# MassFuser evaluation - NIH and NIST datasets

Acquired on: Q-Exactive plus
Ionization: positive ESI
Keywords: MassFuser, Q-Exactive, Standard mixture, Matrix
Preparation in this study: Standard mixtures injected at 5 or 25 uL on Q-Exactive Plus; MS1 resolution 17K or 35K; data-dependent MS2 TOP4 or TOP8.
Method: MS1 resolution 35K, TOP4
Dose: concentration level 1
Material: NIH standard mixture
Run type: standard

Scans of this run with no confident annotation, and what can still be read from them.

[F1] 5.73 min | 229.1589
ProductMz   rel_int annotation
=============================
  85.0652        59  C5H9O+
 143.0866       131 C11H11+ loss of C5H10O
 155.0865       156 C12H11+ loss of C4H10O
 157.1024       148
 159.1172       209 C12H15+ loss of C4H6O
 169.1019        65 C13H13+ loss of C3H8O
 183.1176       192 C14H15+ loss of C2H6O
 185.1328      1000 C14H17+ loss of C2H4O
 186.1367        50
 201.1645        54 C15H21+ loss of CO
 211.1483       225 C16H19+ loss of H2O
 229.1600       497 C16H21O+ (precursor)
Which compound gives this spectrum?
Best ion formula, uncertain: C16H21O+. Confidence 0.84.

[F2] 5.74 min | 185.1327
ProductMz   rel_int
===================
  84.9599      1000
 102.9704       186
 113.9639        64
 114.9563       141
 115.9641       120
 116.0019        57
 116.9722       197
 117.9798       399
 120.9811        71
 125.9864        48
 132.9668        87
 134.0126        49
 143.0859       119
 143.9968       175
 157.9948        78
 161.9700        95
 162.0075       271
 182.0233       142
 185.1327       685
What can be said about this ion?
Best ion formula, uncertain: C14H17+. May be an in-source fragment. Some main peaks are unassigned, so the spectrum may be mixed.

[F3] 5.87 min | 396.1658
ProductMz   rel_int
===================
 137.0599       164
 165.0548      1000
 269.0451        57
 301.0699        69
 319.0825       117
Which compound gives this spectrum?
Formula candidates: C19H26NO8+ 0.71. The first would be C19H22O8 as [M+NH4]+. Assuming C19H26NO8+: fragment formulas: 319.0825 C16H15O7+, 301.0699 C16H13O6+, 165.0548 C9H9O3+, 137.0599 C8H9O2+. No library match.

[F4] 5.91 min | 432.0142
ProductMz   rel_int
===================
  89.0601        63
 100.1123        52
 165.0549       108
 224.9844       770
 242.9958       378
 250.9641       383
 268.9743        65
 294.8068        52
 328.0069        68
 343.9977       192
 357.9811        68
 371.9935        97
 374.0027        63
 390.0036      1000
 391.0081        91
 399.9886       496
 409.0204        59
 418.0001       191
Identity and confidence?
Mass differences fit CH4O to 399.9886, C2H2O to 390.0036. By mass alone: 100.1123 C6H14N+, 89.0601 C4H9O2+. Formula: undetermined. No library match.

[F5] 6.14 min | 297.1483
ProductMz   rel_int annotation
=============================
  84.9598       102
  95.0489        19  C6H7O+
 111.0800        23 C7H11O+
 158.9282        34
 172.9004        19
 176.9388        35
 204.9336        83
 209.0968        28 C15H13O+ loss of C4H8O2
 211.0749        24 C14H11O2+ loss of C5H10O
 222.9426        22
 223.1489        27 C17H19+ loss of C2H2O3
 227.0705        21 C14H11O3+ loss of C5H10
 232.9285       435
 233.9330        22
 236.1205        28
 237.0905        81 C16H13O2+ loss of C3H8O
 250.0995        33
 250.9386       213
 251.1429       201 C18H19O+ loss of CH2O2
 255.1024       162 C16H15O3+ loss of C3H6
 261.1273       115 C19H17O+ loss of 2 H2O
 268.1104        23
 269.1547        34 C18H21O2+ loss of CO
 279.1375       364 C19H19O2+ loss of H2O
 280.1407        24
 297.1481      1000 C19H21O3+ (precursor)
What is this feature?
Ion C19H21O3+, likely [M+H]+ of C19H20O3; structure open. Confidence 0.72.
Chance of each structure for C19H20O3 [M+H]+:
- 0.26 Cryptotanshinone, CC1COC2=C1C(=O)C(=O)c1c2ccc2c1CCCC2(C)C
- 0.07 CC1OCC2=C1C(=O)C(=O)c1c2ccc2c1CCCC2(C)C
- 0.03 CC(C)C1=C(O)C(=O)c2c(ccc3c2C=CCC3(C)C)C1=O (in silico)
- 0.03 CC(C)C1=Cc2ccc3c(c2C(=O)C1=O)C1CCC3(C)CO1 (in silico)
- 0.61 none of these

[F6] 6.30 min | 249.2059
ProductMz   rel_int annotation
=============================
  57.0704       137   C4H9+
  59.0496      1000  C3H7O+
 115.1119        54 C7H15O+
 203.9383       101
 208.9435       128
 226.9239        43
 226.9543       154
Which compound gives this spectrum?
Best ion formula, uncertain: C13H29O4+. Confidence 0.66.
Chance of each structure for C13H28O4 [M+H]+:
- 0.08 Tripropylene glycol butyl ether, CCCCOC(CC)OC(C)COC(O)CC
- 0.07 Tri(propylene glycol) butyl ether, CCCCOCC(C)OCC(C)OCC(C)O
- 0.05 3-[3-(3-butoxypropoxy)propoxy]propan-1-ol, CCCCOCCCOCCCOCCCO
- 0.05 2-[2-(2-butoxypropoxy)propoxy]propan-1-ol, CCCCOC(C)COC(C)COC(C)CO
- 0.75 none of these

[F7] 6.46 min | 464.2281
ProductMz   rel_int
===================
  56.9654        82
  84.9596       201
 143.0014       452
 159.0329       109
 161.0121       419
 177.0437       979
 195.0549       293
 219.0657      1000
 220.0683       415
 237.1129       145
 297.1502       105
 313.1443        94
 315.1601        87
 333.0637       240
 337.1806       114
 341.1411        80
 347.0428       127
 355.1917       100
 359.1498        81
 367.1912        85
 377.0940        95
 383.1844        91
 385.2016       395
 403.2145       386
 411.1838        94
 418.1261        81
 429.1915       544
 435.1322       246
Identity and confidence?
Ion C24H34NO8+, likely [M+NH4]+ of C24H30O8; structure open.

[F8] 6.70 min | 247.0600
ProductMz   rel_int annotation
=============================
  55.0186       118  C3H3O+
  84.9600        45
  91.0545        57   C7H7+
 119.0862        43
 124.0871       987
 145.0656       100 C10H9O+
 172.0763        66
 185.0727       342
 186.1289       126
 187.1322        49
 190.0868       229
 191.0706       962 C11H11O3+ loss of C2O2
 217.0141       309
 232.0368       414 C12H8O5+•
 237.9093        61
 247.0603      1000 C13H11O5+ (precursor)
What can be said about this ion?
Best ion formula, uncertain: C13H11O5+. Confidence 0.84.
Chance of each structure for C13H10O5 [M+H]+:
- 0.28 Isopimpinellin, COc1c2ccoc2c(OC)c2oc(=O)ccc12
- 0.13 3,4-dimethoxyfuro[2,3-h]chromen-2-one, COc1c(OC)c2ccc3occc3c2oc1=O
- 0.08 4,9-dimethoxyfuro[3,2-g]chromen-5-one, COc1c2occc2c(OC)c2c(=O)ccoc12
- 0.06 5,6-dimethoxyfuro[2,3-h]chromen-2-one, COc1c(OC)c2occc2c2oc(=O)ccc12
- 0.06 4,9-dimethoxyfuro[2,3-g]chromen-6-one, COc1c2ccc(=O)oc2c(OC)c2ccoc12
- 0.39 none of these

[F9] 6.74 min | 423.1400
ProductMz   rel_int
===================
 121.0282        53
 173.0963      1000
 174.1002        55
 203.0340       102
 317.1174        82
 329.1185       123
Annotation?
Formula candidates: C22H24NaO7+ 0.09. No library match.

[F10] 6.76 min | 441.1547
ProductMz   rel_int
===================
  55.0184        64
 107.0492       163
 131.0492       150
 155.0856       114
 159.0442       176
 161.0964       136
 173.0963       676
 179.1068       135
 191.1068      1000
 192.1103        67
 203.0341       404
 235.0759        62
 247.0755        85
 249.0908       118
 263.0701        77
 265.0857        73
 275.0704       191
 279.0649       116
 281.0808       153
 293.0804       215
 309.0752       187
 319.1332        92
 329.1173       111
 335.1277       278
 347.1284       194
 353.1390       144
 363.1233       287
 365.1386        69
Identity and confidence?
Likely calcium adduct ion: CaC16H30N2O8Na+. Confidence 0.59.

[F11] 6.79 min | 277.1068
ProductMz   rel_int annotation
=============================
  99.9872       122
 161.0599       182 C10H9O2+
 189.0548       101 C11H9O3+ loss of C4H8O2
 190.0627      1000 C11H10O3+•
 211.9838        62
 213.9229       315
 231.9336        71
 277.1078       151 C15H17O5+ (precursor)
Annotation?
Best ion formula, uncertain: C15H17O5+. Confidence 0.77.
Chance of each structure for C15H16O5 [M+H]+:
- 0.13 ethyl 2-(2,3-dimethyl-4-oxochromen-6-yl)oxyacetate, CCOC(=O)COc1ccc2oc(C)c(C)c(=O)c2c1
- 0.04 CC(O)CC=CC1=CC2=CC(=O)C(C)(O)C(=O)C2=CO1
- 0.04 (2-ethoxy-4-methoxynaphthalen-1-yl) methyl carbonate, CCOc1cc(OC)c2ccccc2c1OC(=O)OC
- 0.03 (4-ethoxy-3-methoxynaphthalen-1-yl) methyl carbonate, CCOc1c(OC)cc(OC(=O)OC)c2ccccc12
- 0.03 ethyl 2-(3,4-dimethyl-2-oxochromen-7-yl)oxyacetate, CCOC(=O)COc1ccc2c(C)c(C)c(=O)oc2c1
- 0.73 none of these

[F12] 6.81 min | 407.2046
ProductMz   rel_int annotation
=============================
  79.0543        13   C6H7+
 158.8965        16
 159.1184        15
 165.9186        13
 267.7893        16
 289.1749        15
 294.8672        15
 303.1563       154 C16H24NaO4+
 315.3864        16
 362.1982        14
 375.1770        23 C19H28NaO6+ loss of CH4O
 407.2046      1000 C20H32NaO7+ (precursor)
What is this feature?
Best ion formula, uncertain: C20H32NaO7+. Confidence 0.72.

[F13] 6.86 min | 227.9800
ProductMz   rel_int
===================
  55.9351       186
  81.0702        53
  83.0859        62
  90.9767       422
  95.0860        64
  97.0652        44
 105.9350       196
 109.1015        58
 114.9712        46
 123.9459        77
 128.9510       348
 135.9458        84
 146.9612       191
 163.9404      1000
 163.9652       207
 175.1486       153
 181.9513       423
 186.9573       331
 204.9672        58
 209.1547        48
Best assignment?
Likely inorganic or metal-containing ion. Confidence 0.80.

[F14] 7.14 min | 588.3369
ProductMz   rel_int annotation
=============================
  72.0812        91 C4H10N+
  96.0386        21
 111.9292        21
 144.1020       175 C7H14NO2+
 172.0969        49 C8H14NO3+
 172.1340        42 C9H18NO2+
 182.0170        26 C4H5N3NaO4+
 277.0948        23
 279.2874        27
 287.1723        35
 343.2208        35 C15H32N2NaO5+
 376.4600        24
 416.3737        24
 560.3398        44
 573.2306        32
 588.3373      1000 C28H47N5NaO7+ (precursor)
Best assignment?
Tentatively CCC1OC(=O)CCNC(=O)C(C)N(C)C(=O)C(C(C)C)N(C)C(=O)C(C(C)CC)NC(=O)C2CCCN2C1=O or a related isomer (C28H47N5O7, [M+Na]+). Class: Peptidomimetics. Another ion of the same compound would help confirm this. Confidence 0.51.

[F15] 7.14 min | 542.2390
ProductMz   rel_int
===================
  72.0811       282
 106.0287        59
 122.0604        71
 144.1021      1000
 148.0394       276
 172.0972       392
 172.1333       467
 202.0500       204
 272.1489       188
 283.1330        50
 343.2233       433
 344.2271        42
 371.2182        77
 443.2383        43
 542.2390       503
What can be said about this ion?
By mass alone: 172.1333 C9H18NO2+, 172.0972 C8H14NO3+, 144.1021 C7H14NO2+, 122.0604 C7H8NO+, 72.0811 C4H10N+. Formula: undetermined. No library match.

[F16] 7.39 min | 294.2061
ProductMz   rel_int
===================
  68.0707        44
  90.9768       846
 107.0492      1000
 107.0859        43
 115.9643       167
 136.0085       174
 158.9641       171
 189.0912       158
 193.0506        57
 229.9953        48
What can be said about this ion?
Best ion formula, uncertain: C17H28NO3+. Some main peaks are unassigned, so the spectrum may be mixed.

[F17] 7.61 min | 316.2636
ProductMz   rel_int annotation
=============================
  91.0541        25   C7H7+
 147.0442        21
 224.2021        24 C14H26NO+ loss of C7H8
 283.0547        24
 298.2527       445 C21H32N+ loss of H2O
 299.2560        51
 316.2637      1000 C21H34NO+ (precursor)
What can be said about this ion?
Ion C21H34NO+, likely [M+H]+ of C21H33NO; structure open. Confidence 0.83.

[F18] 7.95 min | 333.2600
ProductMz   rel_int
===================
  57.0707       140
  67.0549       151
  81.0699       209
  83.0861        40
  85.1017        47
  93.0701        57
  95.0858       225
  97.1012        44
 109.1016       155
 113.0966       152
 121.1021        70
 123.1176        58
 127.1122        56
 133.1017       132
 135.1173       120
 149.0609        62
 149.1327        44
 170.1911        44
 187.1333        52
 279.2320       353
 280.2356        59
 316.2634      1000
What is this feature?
By mass alone: 135.1173 C10H15+, 133.1017 C10H13+, 127.1122 C8H15O+, 113.0966 C7H13O+, 109.1016 C8H13+, 95.0858 C7H11+, 93.0701 C7H9+, 81.0699 C6H9+, 67.0549 C5H7+. Formula: undetermined. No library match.

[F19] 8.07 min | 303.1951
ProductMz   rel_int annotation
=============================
  67.0546       189   C5H7+
  81.0701        69   C6H9+
  85.0649       109  C5H9O+
  95.0492       717  C6H7O+
  95.0855        90  C7H11+
 105.0700       604   C8H9+
 107.0857       125  C8H11+
 109.1016        67  C8H13+
 119.0858        81  C9H11+
 121.0650       425  C8H9O+
 121.1014       108  C9H13+
 130.0653        76
 133.1011        73 C10H13+
 135.1167        92 C10H15+
 137.0965        43 C9H13O+
 148.0758      1000
 151.1119        90 C10H15O+
 161.1325       190 C12H17+
 163.1481        75 C12H19+
 177.0918        43 C11H13O2+
 179.1429        97 C12H19O+
 191.1432       105 C13H19O+
 208.8829        99
 226.8938       129
 243.1744       128 C17H23O+ loss of C2H4O2
 244.1820        93
 285.1843       130 C19H25O2+ loss of H2O
 303.1954       649 C19H27O3+ (precursor)
Identity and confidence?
Composition C19H27O3+; not identified further. Confidence 0.99.
